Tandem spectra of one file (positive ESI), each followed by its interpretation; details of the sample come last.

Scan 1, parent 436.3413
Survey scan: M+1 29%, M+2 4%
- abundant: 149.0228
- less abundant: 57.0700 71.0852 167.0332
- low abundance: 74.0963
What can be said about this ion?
Ion C26H46NO4+, likely [M+NH4]+ of C26H42O4; structure open. Likely class: Benzene and substituted derivatives. (p = 0.93). RT = 13.8 min CE 30.
Chance of each structure for C26H42O4 [M+NH4]+: Dinonyl phthalate, CCCCCCCCCOC(=O)c1ccccc1C(=O)OCCCCCCCCC 11%; Octyl decyl phthalate, CCCCCCCCCCOC(=O)c1ccccc1C(=O)OCCCCCCCC 5%; 1-O-heptyl 2-O-undecyl benzene-1,2-dicarboxylate, CCCCCCCCCCCOC(=O)c1ccccc1C(=O)OCCCCCCC 4%; bis(2-ethylheptyl) benzene-1,2-dicarboxylate, CCCCCC(CC)COC(=O)c1ccccc1C(=O)OCC(CC)CCCCC 3%; something else 77%
Assigned peaks: 167.0332 = C8H7O4+; 149.0228 = C8H5O3+; 71.0852 = C5H11+; 57.0700 = C4H9+

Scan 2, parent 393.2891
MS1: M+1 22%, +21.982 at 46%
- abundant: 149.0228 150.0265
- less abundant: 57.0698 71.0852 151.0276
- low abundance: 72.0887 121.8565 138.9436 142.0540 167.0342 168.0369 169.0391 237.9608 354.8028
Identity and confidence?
Low-mass fragments fit 71.0852 C5H11+, 57.0698 C4H9+. RT = 13.9 min CE 30.

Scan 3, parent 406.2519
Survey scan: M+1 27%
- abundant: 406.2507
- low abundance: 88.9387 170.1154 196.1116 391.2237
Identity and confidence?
Tentative composition C30H32N+. RT = 13.9 min CE 30.

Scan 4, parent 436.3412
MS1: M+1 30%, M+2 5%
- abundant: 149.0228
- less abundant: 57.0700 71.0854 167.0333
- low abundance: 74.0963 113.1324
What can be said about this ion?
Ion C26H46NO4+, likely [M+NH4]+ of C26H42O4; structure open. Likely class: Benzene and substituted derivatives. (p = 0.93). RT = 13.9 min CE 30.
Chance of each structure for C26H42O4 [M+NH4]+: Dinonyl phthalate, CCCCCCCCCOC(=O)c1ccccc1C(=O)OCCCCCCCCC 11%; Octyl decyl phthalate, CCCCCCCCCCOC(=O)c1ccccc1C(=O)OCCCCCCCC 5%; 1-O-heptyl 2-O-undecyl benzene-1,2-dicarboxylate, CCCCCCCCCCCOC(=O)c1ccccc1C(=O)OCCCCCCC 4%; bis(2-ethylheptyl) benzene-1,2-dicarboxylate, CCCCCC(CC)COC(=O)c1ccccc1C(=O)OCC(CC)CCCCC 3%; something else 77%
Assigned peaks: 167.0333 = C8H7O4+; 149.0228 = C8H5O3+; 71.0854 = C5H11+; 57.0700 = C4H9+

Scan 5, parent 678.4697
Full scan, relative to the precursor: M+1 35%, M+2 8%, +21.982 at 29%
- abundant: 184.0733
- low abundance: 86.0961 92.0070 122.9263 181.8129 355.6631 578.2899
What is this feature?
Tentative composition C35H69NO9P+. Likely class: Glycerophospholipids. (p = 0.82). RT = 13.9 min CE 30.
Assigned peaks: 184.0733 = C5H15NO4P+

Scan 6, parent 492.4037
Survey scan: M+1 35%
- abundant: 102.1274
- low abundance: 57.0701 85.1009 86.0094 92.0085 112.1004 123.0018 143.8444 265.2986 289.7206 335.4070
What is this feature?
Tentative composition C30H54NO4+. (p = 0.81). RT = 13.9 min CE 30.
Assigned peaks: 85.1009 = C6H13+

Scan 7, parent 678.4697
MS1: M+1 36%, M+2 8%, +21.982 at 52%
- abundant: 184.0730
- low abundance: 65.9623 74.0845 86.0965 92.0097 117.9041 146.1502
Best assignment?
Tentative composition C35H69NO9P+. (p = 0.74). RT = 13.8 min CE 30.
Assigned peaks: 184.0730 = C5H15NO4P+; 86.0965 = C5H12N+

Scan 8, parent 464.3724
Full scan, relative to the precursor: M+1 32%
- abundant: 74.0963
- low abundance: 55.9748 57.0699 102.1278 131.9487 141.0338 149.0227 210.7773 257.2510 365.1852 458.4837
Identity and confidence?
Tentative composition C28H50NO4+. (p = 0.78). RT = 13.8 min CE 30.
Assigned peaks: 74.0963 = C4H12N+; 57.0699 = C4H9+

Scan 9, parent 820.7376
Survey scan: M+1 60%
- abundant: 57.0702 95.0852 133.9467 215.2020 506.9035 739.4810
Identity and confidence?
Tentative composition C51H98NO6+. This scan alone may not settle the call. Some main peaks are unassigned, so the spectrum may be mixed. RT = 13.8 min CE 30.

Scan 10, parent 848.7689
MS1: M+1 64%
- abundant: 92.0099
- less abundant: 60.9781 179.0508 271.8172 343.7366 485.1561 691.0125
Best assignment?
Tentative composition C53H102NO6+. RT = 13.8 min CE 30.

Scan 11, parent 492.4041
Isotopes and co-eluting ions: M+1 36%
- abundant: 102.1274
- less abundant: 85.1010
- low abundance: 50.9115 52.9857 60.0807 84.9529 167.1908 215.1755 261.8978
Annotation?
Tentative composition C30H54NO4+. (p = 0.74). RT = 13.7 min CE 30.
Chance of each structure for C30H53NO4 [M+H]+: CCCCCCNC(=O)CCC(C)C1CCC2C3C(O)CC4CC(O)CCC4(C)C3CC(O)C12C 30%; CCCCCCNC(=O)CCC(C)C1CCC2C3C(O)C(O)C4CC(O)CCC4(C)C3CCC12C (in silico) 4%; something else 66%
Assigned peaks: 102.1274 = C6H16N+; 85.1010 = C6H13+

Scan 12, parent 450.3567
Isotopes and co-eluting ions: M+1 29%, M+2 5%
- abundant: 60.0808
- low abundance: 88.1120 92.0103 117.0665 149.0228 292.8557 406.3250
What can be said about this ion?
The ion is C27H48NO4+. This scan alone may not settle the call. (p = 0.95). RT = 13.8 min CE 30.
Assigned peaks: 149.0228 = C8H5O3+; 88.1120 = C5H14N+; 60.0808 = C3H10N+

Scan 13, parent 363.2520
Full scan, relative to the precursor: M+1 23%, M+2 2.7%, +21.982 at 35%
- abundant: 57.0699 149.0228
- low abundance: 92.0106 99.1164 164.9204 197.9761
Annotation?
[M+H]+ of C22H34O4; a weak lead is Diheptyl phthalate, CCCCCCCOC(=O)c1ccccc1C(=O)OCCCCCCC or something close to it. Likely class: Benzene and substituted derivatives. (p = 0.65). RT = 13.8 min CE 30.
Chance of each structure for C22H34O4 [M+H]+: Diisoheptyl phthalate, CC(C)CCCCOC(=O)c1ccccc1C(=O)OCCCCC(C)C 30%; Diheptyl phthalate, CCCCCCCOC(=O)c1ccccc1C(=O)OCCCCCCC 13%; bis(4,4-dimethylpentyl) benzene-1,2-dicarboxylate, CC(C)(C)CCCOC(=O)c1ccccc1C(=O)OCCCC(C)(C)C 8%; bis(2-ethylpentyl) benzene-1,2-dicarboxylate, CCCC(CC)COC(=O)c1ccccc1C(=O)OCC(CC)CCC 5%; bis(4-methylhexyl) benzene-1,2-dicarboxylate, CCC(C)CCCOC(=O)c1ccccc1C(=O)OCCCC(C)CC 5%; something else 39%
Assigned peaks: 149.0228 = C8H5O3+; 99.1164 = C7H15+; 57.0699 = C4H9+

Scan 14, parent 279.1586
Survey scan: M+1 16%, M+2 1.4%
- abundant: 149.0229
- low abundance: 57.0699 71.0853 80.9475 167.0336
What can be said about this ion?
Tentatively MEHP, CCCCC(CC)COC(=O)c1ccccc1C(=O)O (C16H22O4, [M+H]+). Likely class: Benzene and substituted derivatives. (p = 0.66). RT = 13.8 min CE 30.
Chance of each structure for C16H22O4 [M+H]+: MEHP, CCCCC(CC)COC(=O)c1ccccc1C(=O)O 66%; Octyl hydrogen phthalate, CCCCCCCCOC(=O)c1ccccc1C(=O)O 4%; something else 30%
Assigned peaks: 167.0336 = C8H7O4+; 149.0229 = C8H5O3+; 71.0853 = C5H11+; 57.0699 = C4H9+

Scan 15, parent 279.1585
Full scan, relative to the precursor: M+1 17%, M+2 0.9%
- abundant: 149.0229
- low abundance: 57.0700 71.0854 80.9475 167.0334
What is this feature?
Tentatively MEHP, CCCCC(CC)COC(=O)c1ccccc1C(=O)O (C16H22O4, [M+H]+). Likely class: Benzene and substituted derivatives. (p = 0.66). RT = 13.9 min CE 30.
Chance of each structure for C16H22O4 [M+H]+: MEHP, CCCCC(CC)COC(=O)c1ccccc1C(=O)O 66%; Octyl hydrogen phthalate, CCCCCCCCOC(=O)c1ccccc1C(=O)O 4%; something else 30%
Assigned peaks: 149.0229 = C8H5O3+; 71.0854 = C5H11+; 57.0700 = C4H9+

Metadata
Organism: Mus musculus
Instrument: Thermo Q Exactive Orbitrap
Preparation in this study: Modified Folch extraction (methanol/chloroform/water 5:5:2) with internal standards; UHPLC on Accucore C30 column, Q Exactive Orbitrap, positive mode, full MS 200-2000 m/z with data-dependent MS2.
Material: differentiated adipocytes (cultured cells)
Strain: 3T3-L1
Dose: 100 uM
Time: 96 h
Genotype: wild type
Treatment: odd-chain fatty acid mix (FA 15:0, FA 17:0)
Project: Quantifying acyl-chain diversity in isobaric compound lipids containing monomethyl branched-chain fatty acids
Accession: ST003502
